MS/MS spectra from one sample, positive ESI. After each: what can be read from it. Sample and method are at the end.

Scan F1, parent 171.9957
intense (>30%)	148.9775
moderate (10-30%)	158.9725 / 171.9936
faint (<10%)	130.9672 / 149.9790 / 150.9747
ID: Reads as inorganic or metal-containing ion. Estimated probability 0.80. It comes off at 774 s.

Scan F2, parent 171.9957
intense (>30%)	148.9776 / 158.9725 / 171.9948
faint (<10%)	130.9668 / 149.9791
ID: Reads as inorganic or metal-containing ion. Estimated probability 0.80. It comes off at 778 s.

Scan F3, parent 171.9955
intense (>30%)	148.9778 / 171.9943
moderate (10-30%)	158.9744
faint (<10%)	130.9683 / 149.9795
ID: Reads as inorganic or metal-containing ion. Estimated probability 0.80. It comes off at 780 s.

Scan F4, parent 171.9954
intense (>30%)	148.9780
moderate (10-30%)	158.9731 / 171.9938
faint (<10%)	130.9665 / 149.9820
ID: Reads as inorganic or metal-containing ion. Estimated probability 0.80. It comes off at 777 s.

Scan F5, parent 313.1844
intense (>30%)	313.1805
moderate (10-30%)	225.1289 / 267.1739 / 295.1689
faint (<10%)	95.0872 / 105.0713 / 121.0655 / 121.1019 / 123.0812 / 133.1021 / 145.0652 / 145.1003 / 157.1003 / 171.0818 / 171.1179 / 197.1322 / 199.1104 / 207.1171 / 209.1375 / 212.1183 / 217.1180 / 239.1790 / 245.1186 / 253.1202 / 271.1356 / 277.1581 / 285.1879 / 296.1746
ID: Ion formula probably C20H25O3+. Estimated probability 0.74. It comes off at 765 s.
Fragment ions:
  m/z 95.0872 C7H11+
  m/z 105.0713 C8H9+
  m/z 121.0655 C8H9O+
  m/z 121.1019 C9H13+
  m/z 123.0812 C8H11O+
  m/z 133.1021 C10H13+
  m/z 145.0652 C10H9O+
  m/z 145.1003 C11H13+
  m/z 157.1003 C12H13+
  m/z 171.0818 C12H11O+
  m/z 171.1179 C13H15+
  m/z 197.1322 C15H17+
  m/z 199.1104 C14H15O+
  m/z 207.1171 C16H15+
  m/z 225.1289 C16H17O+ loss of C4H8O2
  m/z 239.1790 C18H23+ loss of C2H2O3
  m/z 245.1186 C15H17O3+ loss of C5H8
  m/z 253.1202 C17H17O2+ loss of C3H8O
  m/z 267.1739 C19H23O+ loss of CH2O2
  m/z 277.1581 C20H21O+ loss of 2 H2O
  m/z 295.1689 C20H23O2+ loss of H2O
  m/z 313.1805 precursor

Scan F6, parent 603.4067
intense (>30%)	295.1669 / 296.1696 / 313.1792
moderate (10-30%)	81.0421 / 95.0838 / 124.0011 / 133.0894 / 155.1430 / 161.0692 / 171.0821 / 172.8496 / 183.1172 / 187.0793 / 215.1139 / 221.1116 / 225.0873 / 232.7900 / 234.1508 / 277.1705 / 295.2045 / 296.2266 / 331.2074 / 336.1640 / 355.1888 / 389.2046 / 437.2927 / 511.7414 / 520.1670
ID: Ion formula probably C34H55N2O7+. This ion alone may not settle the call. Estimated probability 0.66. It comes off at 765 s.
Fragment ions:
  m/z 95.0838 C7H11+
  m/z 155.1430 C10H19O+
  m/z 161.0692 C9H9N2O+
  m/z 171.0821 C12H11O+
  m/z 183.1172 C14H15+
  m/z 221.1116 C8H17N2O5+
  m/z 225.0873 C10H13N2O4+
  m/z 234.1508 C14H20NO2+
  m/z 277.1705 C19H21N2+
  m/z 313.1792 C20H25O3+
  m/z 389.2046 C21H29N2O5+

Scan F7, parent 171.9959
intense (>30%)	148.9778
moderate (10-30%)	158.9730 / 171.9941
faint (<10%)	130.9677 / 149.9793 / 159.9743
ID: Reads as inorganic or metal-containing ion. Estimated probability 0.80. It comes off at 779 s.

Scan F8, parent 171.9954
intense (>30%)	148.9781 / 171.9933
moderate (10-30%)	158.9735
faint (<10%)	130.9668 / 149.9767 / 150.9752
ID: Reads as inorganic or metal-containing ion. Estimated probability 0.80. It comes off at 779 s.

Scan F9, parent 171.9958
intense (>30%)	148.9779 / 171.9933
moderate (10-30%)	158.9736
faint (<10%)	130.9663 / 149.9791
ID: Reads as inorganic or metal-containing ion. Estimated probability 0.80. It comes off at 775 s.

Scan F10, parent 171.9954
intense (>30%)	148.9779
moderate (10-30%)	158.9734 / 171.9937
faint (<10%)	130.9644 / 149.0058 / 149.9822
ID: Reads as inorganic or metal-containing ion. Estimated probability 0.80. It comes off at 773 s.

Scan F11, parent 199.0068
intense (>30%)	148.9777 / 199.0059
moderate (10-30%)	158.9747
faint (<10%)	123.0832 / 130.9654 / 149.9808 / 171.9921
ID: Reads as inorganic or metal-containing ion. Estimated probability 0.80. It comes off at 774 s.

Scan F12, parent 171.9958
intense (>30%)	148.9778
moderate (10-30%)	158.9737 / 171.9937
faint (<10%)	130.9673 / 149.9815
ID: Reads as inorganic or metal-containing ion. Estimated probability 0.80. It comes off at 776 s.

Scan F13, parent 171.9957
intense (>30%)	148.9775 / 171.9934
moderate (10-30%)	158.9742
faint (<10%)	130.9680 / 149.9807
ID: Reads as inorganic or metal-containing ion. Estimated probability 0.80. It comes off at 770 s.

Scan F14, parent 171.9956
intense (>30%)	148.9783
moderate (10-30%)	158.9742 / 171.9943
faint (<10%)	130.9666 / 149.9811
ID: Reads as inorganic or metal-containing ion. Estimated probability 0.80. It comes off at 772 s.

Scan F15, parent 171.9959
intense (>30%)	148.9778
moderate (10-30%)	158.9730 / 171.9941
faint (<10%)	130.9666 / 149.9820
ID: Reads as inorganic or metal-containing ion. Estimated probability 0.80. It comes off at 775 s.

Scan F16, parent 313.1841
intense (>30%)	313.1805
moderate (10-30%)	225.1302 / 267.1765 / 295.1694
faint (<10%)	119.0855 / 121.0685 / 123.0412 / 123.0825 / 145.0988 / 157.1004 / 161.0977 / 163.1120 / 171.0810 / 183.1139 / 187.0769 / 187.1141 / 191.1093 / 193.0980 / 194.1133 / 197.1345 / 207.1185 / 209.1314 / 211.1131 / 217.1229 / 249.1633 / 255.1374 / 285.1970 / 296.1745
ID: Ion formula probably C20H25O3+. Estimated probability 0.74. It comes off at 764 s.
Fragment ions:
  m/z 119.0855 C9H11+
  m/z 157.1004 C12H13+
  m/z 161.0977 C11H13O+
  m/z 163.1120 C11H15O+
  m/z 171.0810 C12H11O+
  m/z 187.0769 C12H11O2+
  m/z 207.1185 C16H15+
  m/z 209.1314 C16H17+
  m/z 211.1131 C15H15O+
  m/z 217.1229 C14H17O2+ loss of C6H8O
  m/z 249.1633 C19H21+ loss of CH2O2 + H2O
  m/z 255.1374 C17H19O2+ loss of C3H6O
  m/z 267.1765 C19H23O+ loss of CH2O2
  m/z 295.1694 C20H23O2+ loss of H2O
  m/z 313.1805 precursor

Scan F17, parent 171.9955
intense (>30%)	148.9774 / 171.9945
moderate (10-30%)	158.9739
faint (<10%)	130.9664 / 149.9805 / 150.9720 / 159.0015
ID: Reads as inorganic or metal-containing ion. Estimated probability 0.80. It comes off at 781 s.

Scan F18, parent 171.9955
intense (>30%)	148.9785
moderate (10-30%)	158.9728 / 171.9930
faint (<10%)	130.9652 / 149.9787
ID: Reads as inorganic or metal-containing ion. Estimated probability 0.80. It comes off at 780 s.

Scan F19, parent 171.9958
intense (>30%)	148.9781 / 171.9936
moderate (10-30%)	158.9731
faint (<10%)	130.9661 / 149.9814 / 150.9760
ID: Reads as inorganic or metal-containing ion. Estimated probability 0.80. It comes off at 778 s.

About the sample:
Acquired on: Maxis II q-TOF
Preparation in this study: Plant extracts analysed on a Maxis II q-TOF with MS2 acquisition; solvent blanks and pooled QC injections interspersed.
Run type: pooled QC
Dataset: Various plant parts
Accession: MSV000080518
